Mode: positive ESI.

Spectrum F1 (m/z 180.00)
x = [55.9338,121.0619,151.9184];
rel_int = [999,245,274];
Likely inorganic or metal-containing ion. This scan alone may not settle the call. RT 33 s.

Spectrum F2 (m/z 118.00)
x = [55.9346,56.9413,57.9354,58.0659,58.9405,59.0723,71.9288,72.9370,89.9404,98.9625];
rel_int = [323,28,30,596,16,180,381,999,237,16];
Likely inorganic or metal-containing ion. RT 35 s.

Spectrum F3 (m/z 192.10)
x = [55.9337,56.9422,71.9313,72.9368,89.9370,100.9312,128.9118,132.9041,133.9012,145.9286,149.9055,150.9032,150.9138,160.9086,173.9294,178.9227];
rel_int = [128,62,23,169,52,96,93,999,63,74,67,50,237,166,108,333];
Likely inorganic or metal-containing ion. RT 37 s.

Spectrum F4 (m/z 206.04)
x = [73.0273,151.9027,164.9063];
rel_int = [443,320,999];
Likely inorganic or metal-containing ion. This scan alone may not settle the call. RT 40 s.

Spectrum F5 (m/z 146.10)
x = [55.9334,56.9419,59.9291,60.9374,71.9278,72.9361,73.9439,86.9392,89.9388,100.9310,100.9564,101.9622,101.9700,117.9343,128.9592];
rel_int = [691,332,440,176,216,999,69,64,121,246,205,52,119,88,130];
Likely inorganic or metal-containing ion. RT 40 s.

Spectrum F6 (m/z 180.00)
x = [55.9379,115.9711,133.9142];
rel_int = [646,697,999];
Likely inorganic or metal-containing ion. This scan alone may not settle the call. RT 41 s.

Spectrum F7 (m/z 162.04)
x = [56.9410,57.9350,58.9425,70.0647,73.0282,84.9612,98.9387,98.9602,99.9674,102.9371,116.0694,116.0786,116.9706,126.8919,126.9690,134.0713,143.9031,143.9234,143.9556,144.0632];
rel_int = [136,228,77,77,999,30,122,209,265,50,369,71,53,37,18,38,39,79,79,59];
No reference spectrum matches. Formula: undetermined. RT 42 s.

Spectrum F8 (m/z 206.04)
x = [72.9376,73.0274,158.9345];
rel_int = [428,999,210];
Likely inorganic or metal-containing ion. This scan alone may not settle the call. RT 42 s.

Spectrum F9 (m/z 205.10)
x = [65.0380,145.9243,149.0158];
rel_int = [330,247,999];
Likely inorganic or metal-containing ion. This scan alone may not settle the call. RT 43 s.

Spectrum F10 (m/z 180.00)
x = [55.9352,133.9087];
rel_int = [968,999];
Likely inorganic or metal-containing ion. This scan alone may not settle the call. RT 43 s.

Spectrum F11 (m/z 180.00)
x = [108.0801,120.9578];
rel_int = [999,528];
Likely inorganic or metal-containing ion. This scan alone may not settle the call. RT 46 s.

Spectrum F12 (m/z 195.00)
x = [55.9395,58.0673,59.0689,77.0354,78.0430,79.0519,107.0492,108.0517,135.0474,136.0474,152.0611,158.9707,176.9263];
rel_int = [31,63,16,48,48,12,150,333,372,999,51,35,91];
Likely inorganic or metal-containing ion. This scan alone may not settle the call. RT 46 s.

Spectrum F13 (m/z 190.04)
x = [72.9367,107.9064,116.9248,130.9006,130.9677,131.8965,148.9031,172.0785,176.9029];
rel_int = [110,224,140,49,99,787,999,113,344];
Likely inorganic or metal-containing ion. RT 47 s.

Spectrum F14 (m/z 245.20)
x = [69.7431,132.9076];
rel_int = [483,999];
Likely inorganic or metal-containing ion. This scan alone may not settle the call. RT 49 s.

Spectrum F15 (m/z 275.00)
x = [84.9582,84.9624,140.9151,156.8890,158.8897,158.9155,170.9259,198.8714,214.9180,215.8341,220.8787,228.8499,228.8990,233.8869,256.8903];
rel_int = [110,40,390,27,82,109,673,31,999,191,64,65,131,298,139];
Likely inorganic or metal-containing ion. This scan alone may not settle the call. RT 52 s.

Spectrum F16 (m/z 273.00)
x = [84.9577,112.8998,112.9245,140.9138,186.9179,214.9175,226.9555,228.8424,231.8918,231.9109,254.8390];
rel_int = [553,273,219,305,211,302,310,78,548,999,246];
Likely inorganic or metal-containing ion. This scan alone may not settle the call. RT 52 s.

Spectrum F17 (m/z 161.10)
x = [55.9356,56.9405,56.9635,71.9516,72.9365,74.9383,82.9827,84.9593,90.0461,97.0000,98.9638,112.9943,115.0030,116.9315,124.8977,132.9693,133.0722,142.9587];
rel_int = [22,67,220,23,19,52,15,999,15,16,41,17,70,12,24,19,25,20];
Likely inorganic or metal-containing ion. RT 53 s.

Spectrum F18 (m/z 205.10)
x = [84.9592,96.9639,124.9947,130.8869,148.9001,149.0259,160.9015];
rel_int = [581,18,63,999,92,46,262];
Likely inorganic or metal-containing ion. This scan alone may not settle the call. RT 53 s.

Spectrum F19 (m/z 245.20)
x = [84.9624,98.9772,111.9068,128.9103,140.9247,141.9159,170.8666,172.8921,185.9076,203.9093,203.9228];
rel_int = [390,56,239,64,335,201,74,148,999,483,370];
Likely inorganic or metal-containing ion. This scan alone may not settle the call. RT 54 s.

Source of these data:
Mass spectrometer: ABI Sciex 5600 TripleTOF
Study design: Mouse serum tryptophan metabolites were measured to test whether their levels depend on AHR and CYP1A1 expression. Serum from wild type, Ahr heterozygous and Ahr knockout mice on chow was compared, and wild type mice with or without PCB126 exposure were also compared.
Run type: standard
This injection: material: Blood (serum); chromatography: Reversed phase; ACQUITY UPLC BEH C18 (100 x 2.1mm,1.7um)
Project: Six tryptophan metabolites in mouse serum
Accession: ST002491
